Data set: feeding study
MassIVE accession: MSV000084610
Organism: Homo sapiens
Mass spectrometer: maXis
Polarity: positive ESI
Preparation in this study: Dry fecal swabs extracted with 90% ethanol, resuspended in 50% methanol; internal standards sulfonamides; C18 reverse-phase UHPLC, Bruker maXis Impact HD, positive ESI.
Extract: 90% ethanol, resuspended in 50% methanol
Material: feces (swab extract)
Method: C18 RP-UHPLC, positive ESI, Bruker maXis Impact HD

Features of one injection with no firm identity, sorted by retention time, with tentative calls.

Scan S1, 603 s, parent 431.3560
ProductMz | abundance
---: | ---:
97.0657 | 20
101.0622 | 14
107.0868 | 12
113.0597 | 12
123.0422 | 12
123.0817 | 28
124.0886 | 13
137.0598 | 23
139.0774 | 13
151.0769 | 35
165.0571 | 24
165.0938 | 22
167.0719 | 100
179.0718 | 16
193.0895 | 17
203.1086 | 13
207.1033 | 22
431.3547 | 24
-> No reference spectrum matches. Tentative formulas, best first: C25H51O3S+ (84% of fragment height). By mass alone: 107.0868 C8H11+.

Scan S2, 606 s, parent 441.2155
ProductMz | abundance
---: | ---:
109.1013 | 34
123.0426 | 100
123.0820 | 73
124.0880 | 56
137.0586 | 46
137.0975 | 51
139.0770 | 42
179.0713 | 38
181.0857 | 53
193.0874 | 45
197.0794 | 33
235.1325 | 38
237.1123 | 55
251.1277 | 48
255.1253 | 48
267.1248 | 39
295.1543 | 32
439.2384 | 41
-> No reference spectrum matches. Tentative formulas, best first: C22H33O9+ (95% of fragment height). Losses from the precursor: C6H10O4 to 295.1543. By mass alone: 137.0975 C9H13O+.

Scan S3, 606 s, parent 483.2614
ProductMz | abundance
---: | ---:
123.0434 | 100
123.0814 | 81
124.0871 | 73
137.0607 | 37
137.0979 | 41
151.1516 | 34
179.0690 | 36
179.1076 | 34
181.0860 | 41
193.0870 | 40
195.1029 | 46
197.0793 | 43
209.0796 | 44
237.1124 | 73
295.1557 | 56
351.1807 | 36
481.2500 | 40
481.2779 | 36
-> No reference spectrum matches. No formula scored well.

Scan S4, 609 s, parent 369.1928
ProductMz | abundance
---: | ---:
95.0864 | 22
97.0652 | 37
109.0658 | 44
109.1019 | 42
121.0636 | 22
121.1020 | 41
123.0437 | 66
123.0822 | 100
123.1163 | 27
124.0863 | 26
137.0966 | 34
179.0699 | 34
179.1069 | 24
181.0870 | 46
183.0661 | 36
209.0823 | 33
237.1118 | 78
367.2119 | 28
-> Best ion formula, uncertain: C19H29O7+. The call may need more than this one scan. Estimated probability 0.74.
Assigned peaks: 237.1118 = C13H17O4+ loss of C6H12O3; 209.0823 = C11H13O4+ loss of C8H16O3; 183.0661 = C9H11O4+ loss of C10H18O3; 181.0870 = C10H13O3+ loss of C9H16O4; 179.1069 = C11H15O2+ loss of C8H14O5; 179.0699 = C10H11O3+ loss of C9H18O4; 137.0966 = C9H13O+; 123.1163 = C9H15+; 123.0437 = C7H7O2+; 121.1020 = C9H13+; 121.0636 = C8H9O+; 109.1019 = C8H13+; 109.0658 = C7H9O+; 97.0652 = C6H9O+; 95.0864 = C7H11+

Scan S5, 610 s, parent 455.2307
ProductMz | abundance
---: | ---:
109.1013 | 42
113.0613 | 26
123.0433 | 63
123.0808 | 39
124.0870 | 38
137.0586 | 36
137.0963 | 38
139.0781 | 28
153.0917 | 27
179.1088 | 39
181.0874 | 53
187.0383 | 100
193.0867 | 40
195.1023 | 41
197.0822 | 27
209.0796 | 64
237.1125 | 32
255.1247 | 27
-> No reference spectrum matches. No formula scored well. By mass alone: 113.0613 C6H9O2+.

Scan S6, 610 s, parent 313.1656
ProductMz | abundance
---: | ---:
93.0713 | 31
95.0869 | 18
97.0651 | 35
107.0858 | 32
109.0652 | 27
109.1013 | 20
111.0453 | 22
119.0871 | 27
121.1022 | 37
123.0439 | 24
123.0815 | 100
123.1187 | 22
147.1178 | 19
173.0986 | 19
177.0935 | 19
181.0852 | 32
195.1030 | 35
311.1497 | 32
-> Best ion formula, uncertain: C14H26NaO6+. The call may need more than this one scan. Estimated probability 0.57.
Assigned peaks: 195.1030 = C11H15O3+ loss of C3H11NaO3; 181.0852 = C8H14NaO3+ loss of C6H12O3; 147.1178 = C11H15+ loss of C3H11NaO6; 123.0439 = C7H7O2+ loss of C7H19NaO4; 121.1022 = C9H13+ loss of C5H13NaO6; 119.0871 = C9H11+ loss of C5H15NaO6; 111.0453 = C6H7O2+; 109.1013 = C8H13+; 109.0652 = C7H9O+; 107.0858 = C8H11+; 97.0651 = C6H9O+; 95.0869 = C7H11+; 93.0713 = C7H9+

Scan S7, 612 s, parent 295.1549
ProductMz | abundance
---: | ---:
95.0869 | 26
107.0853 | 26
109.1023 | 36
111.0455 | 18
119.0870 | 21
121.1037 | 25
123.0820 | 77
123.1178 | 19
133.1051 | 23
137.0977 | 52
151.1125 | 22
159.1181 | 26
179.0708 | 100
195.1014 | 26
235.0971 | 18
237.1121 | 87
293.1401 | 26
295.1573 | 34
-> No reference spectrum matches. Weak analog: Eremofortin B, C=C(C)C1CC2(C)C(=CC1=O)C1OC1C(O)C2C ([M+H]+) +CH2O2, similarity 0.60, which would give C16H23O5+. Tentative formulas, best first: C16H23O5+ (87% of fragment height). If right, neutral C16H22O5, [M+H]+. Under C16H23O5+: fragment formulas: 237.1121 C13H17O4+, 235.0971 C13H15O4+, 195.1014 C11H15O3+, 179.0708 C10H11O3+, 159.1181 C12H15+, 151.1125 C10H15O+, 137.0977 C9H13O+, 123.1178 C9H15+, 119.0870 C9H11+, 111.0455 C6H7O2+, 109.1023 C8H13+, 107.0853 C8H11+, 95.0869 C7H11+.

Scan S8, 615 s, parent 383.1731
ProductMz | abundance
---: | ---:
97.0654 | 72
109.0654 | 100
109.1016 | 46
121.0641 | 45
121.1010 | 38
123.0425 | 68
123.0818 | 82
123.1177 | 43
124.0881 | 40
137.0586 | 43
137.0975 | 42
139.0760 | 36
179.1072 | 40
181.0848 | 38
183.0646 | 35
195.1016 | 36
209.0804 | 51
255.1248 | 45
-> Best ion formula, uncertain: C19H27O8+. The call may need more than this one scan. Estimated probability 0.59.
Assigned peaks: 255.1248 = C13H19O5+ loss of C6H8O3; 209.0804 = C11H13O4+ loss of C8H14O4; 195.1016 = C11H15O3+ loss of C8H12O5; 183.0646 = C9H11O4+; 181.0848 = C10H13O3+; 179.1072 = C11H15O2+; 139.0760 = C8H11O2+; 137.0975 = C9H13O+; 137.0586 = C8H9O2+; 123.1177 = C9H15+; 123.0425 = C7H7O2+; 121.1010 = C9H13+; 121.0641 = C8H9O+; 109.1016 = C8H13+; 109.0654 = C7H9O+; 97.0654 = C6H9O+

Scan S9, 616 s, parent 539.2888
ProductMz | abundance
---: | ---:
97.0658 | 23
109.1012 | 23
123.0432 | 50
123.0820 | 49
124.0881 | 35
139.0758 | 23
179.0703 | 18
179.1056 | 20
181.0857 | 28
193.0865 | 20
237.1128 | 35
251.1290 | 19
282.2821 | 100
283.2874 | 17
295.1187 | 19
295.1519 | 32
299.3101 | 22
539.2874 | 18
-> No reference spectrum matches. No formula scored well.

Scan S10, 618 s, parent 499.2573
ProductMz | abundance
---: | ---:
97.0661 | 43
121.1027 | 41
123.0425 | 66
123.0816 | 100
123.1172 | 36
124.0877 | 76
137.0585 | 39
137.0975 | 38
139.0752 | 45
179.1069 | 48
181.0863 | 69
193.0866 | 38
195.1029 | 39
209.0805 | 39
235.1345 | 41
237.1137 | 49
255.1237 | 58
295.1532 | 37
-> Best ion formula, uncertain: C23H40NaO10+. Estimated probability 0.56.
Assigned peaks: 255.1237 = C13H19O5+; 237.1137 = C13H17O4+; 235.1345 = C14H19O3+; 195.1029 = C11H15O3+; 193.0866 = C11H13O3+; 181.0863 = C10H13O3+; 179.1069 = C11H15O2+; 139.0752 = C8H11O2+; 137.0975 = C9H13O+; 123.1172 = C9H15+; 121.1027 = C9H13+; 97.0661 = C6H9O+

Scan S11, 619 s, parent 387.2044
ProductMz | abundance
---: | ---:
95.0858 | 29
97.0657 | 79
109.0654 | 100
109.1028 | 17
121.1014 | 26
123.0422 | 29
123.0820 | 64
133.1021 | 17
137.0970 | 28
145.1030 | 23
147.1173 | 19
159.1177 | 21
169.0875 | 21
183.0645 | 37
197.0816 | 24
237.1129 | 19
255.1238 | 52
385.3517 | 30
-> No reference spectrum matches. No formula scored well. By mass alone: 147.1173 C11H15+, 121.1014 C9H13+, 109.1028 C8H13+, 95.0858 C7H11+.

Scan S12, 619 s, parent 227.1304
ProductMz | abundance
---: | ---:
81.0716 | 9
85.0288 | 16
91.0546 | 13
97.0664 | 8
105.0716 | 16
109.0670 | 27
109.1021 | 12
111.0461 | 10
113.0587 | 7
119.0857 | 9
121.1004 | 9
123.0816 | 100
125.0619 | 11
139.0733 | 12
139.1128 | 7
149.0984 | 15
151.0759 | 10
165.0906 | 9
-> Best ion formula, uncertain: C12H19O4+. This scan alone may not settle the call. Estimated probability 0.77.
Assigned peaks: 165.0906 = C10H13O2+ loss of C2H6O2; 151.0759 = C9H11O2+ loss of C3H8O2; 139.1128 = C9H15O+ loss of C3H4O3; 121.1004 = C9H13+ loss of C3H6O4; 119.0857 = C9H11+ loss of C3H8O4; 113.0587 = C6H9O2+ loss of C6H10O2; 109.1021 = C8H13+ loss of C4H6O4; 97.0664 = C6H9O+ loss of C6H10O3; 91.0546 = C7H7+ loss of C5H12O4; 85.0288 = C4H5O2+ loss of C8H14O2; 81.0716 = C6H9+ loss of C6H10O4

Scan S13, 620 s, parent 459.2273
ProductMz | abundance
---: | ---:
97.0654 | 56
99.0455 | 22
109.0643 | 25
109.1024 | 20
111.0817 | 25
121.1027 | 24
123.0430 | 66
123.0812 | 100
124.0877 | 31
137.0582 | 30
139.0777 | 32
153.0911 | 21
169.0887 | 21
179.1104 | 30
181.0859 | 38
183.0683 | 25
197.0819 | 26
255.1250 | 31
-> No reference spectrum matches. No formula scored well. By mass alone: 121.1027 C9H13+, 111.0817 C7H11O+, 109.1024 C8H13+, 99.0455 C5H7O2+.

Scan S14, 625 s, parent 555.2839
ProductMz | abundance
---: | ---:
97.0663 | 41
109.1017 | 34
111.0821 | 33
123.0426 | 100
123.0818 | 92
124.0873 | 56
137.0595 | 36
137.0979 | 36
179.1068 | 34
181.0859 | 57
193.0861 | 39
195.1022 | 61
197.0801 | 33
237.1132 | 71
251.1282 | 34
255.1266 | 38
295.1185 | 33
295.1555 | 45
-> Best ion formula, uncertain: C25H47O11S+. The call may need more than this one scan. Estimated probability 0.52.
Assigned peaks: 255.1266 = C10H23O5S+; 251.1282 = C14H19O4+; 197.0801 = C10H13O4+; 195.1022 = C11H15O3+; 193.0861 = C11H13O3+; 181.0859 = C10H13O3+; 179.1068 = C11H15O2+; 137.0595 = C8H9O2+; 123.0426 = C7H7O2+; 111.0821 = C7H11O+; 109.1017 = C8H13+; 97.0663 = C6H9O+

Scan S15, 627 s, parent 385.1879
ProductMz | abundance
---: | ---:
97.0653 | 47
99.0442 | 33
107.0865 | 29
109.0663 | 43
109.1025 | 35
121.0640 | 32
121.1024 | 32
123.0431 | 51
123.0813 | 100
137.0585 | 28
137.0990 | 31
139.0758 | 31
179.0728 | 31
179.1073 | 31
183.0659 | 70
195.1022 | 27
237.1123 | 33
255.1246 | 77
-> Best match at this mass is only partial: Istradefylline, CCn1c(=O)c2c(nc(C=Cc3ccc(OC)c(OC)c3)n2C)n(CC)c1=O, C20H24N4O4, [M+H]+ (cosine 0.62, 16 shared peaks). Tentative formulas, best first: C20H25N4O4+ (96% of fragment height); C19H29O8+ (91% of fragment height). By mass alone: 121.1024 C9H13+, 109.1025 C8H13+, 109.0663 C7H9O+, 107.0865 C8H11+.

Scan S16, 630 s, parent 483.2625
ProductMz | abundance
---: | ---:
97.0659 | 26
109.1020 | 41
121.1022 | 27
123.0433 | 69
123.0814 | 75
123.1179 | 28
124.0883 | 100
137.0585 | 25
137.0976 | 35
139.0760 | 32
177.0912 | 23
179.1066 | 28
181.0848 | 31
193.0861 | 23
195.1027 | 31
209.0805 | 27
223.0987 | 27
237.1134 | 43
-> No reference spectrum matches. Tentative formulas, best first: C25H39O9+ (100% of fragment height). By mass alone: 137.0976 C9H13O+, 123.1179 C9H15+, 121.1022 C9H13+, 109.1020 C8H13+.

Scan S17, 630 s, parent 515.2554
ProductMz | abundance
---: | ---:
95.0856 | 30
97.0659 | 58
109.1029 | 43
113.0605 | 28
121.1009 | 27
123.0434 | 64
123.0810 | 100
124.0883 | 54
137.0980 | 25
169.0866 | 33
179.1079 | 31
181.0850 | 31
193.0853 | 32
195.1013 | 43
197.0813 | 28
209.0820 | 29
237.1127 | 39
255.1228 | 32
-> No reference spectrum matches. No formula scored well. By mass alone: 109.1029 C8H13+.

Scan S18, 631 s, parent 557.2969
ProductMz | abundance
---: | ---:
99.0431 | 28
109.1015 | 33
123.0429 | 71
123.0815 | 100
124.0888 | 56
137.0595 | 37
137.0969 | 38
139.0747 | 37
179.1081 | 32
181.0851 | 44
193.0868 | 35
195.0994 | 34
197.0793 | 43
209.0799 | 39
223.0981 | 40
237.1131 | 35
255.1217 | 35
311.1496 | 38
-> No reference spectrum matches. No formula scored well. By mass alone: 109.1015 C8H13+.

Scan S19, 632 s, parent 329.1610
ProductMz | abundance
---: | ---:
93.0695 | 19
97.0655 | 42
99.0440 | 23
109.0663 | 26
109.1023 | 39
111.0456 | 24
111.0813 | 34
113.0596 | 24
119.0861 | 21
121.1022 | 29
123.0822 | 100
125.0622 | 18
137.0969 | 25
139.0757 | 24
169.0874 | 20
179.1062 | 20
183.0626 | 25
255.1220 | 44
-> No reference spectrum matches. No formula scored well. By mass alone: 121.1022 C9H13+, 119.0861 C9H11+, 111.0456 C6H7O2+, 109.1023 C8H13+, 109.0663 C7H9O+.

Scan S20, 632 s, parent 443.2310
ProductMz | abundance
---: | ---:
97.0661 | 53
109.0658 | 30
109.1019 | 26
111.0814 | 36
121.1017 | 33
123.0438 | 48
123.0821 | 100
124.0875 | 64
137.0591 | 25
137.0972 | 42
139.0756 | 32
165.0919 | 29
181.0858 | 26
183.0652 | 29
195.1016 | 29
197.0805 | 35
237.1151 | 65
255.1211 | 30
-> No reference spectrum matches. No formula scored well. By mass alone: 121.1017 C9H13+, 109.1019 C8H13+, 97.0661 C6H9O+.

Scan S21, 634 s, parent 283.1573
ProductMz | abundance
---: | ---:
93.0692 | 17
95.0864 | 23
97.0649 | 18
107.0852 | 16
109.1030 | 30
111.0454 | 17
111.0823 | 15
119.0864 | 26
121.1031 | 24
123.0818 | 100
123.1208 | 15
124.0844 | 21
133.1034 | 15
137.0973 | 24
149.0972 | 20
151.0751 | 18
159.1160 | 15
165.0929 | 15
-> [M+H]+ of C15H22O5, probably artemisinin, CC1CCC2C(C)C(=O)OC3OC4(C)CCC1C32OO4. Estimated probability 0.71.
Candidates for C15H22O5 [M+H]+, with the chance of each: artemisinin, CC1CCC2C(C)C(=O)OC3OC4(C)CCC1C32OO4 71%; CC1CCC2CC(=O)OC3(C)OC4(C)CCC1C23OO4 5%; CC1CCC23OOC(C)(O2)C2OC3(C1)C(C)C(=O)C2C 4%; CC1COC2OC3(C)CCC4C(C)C(=O)CC1C24OO3 3%; something else 17%
Assigned peaks: 159.1160 = C12H15+ loss of C3H8O5; 151.0751 = C9H11O2+ loss of C6H12O3; 149.0972 = C10H13O+ loss of C5H10O4; 137.0973 = C9H13O+ loss of C6H10O4; 119.0864 = C9H11+ loss of C6H12O5; 111.0454 = C6H7O2+ loss of C9H16O3; 107.0852 = C8H11+ loss of C7H12O5; 97.0649 = C6H9O+ loss of C9H14O4; 95.0864 = C7H11+ loss of C8H12O5; 93.0692 = C7H9+ loss of C8H14O5

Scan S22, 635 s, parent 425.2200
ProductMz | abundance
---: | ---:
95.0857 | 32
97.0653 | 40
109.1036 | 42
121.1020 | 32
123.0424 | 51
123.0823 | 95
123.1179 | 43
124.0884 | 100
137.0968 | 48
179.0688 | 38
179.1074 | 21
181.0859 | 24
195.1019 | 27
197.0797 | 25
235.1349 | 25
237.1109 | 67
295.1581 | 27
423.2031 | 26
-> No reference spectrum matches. No formula scored well. By mass alone: 123.1179 C9H15+, 121.1020 C9H13+.

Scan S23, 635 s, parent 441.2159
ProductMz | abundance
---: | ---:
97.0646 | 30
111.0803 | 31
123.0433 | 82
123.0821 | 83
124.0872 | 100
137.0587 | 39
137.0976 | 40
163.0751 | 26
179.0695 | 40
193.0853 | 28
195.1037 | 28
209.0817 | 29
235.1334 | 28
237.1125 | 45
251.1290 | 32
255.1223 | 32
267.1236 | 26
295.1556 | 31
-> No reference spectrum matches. No formula scored well. Losses from the precursor: C6H10O4 to 295.1556. By mass alone: 137.0976 C9H13O+.

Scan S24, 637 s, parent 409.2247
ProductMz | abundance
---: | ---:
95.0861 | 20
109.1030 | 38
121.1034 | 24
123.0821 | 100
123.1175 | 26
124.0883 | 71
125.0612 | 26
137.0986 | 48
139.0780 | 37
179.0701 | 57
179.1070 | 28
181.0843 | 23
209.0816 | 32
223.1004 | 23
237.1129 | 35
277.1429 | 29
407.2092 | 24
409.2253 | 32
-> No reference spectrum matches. No formula scored well. By mass alone: 125.0612 C7H9O2+, 123.1175 C9H15+, 95.0861 C7H11+.

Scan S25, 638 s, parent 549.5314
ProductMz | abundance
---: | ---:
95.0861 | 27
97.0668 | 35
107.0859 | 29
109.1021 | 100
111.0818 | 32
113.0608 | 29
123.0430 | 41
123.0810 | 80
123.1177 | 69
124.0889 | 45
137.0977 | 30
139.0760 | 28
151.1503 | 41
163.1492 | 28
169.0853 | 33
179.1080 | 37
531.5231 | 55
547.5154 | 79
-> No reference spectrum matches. Tentative formulas, best first: C35H69N2O2+ (86% of fragment height). Under C35H69N2O2+: assigned ions: 531.5231 C35H67N2O+, 179.1080 C11H15O2+, 163.1492 C12H19+, 139.0760 C8H11O2+, 137.0977 C9H13O+, 123.1177 C9H15+, 123.0430 C7H7O2+, 113.0608 C6H9O2+, 111.0818 C7H11O+, 109.1021 C8H13+, 107.0859 C8H11+, 95.0861 C7H11+. Losses from the precursor: H2O to 531.5231.
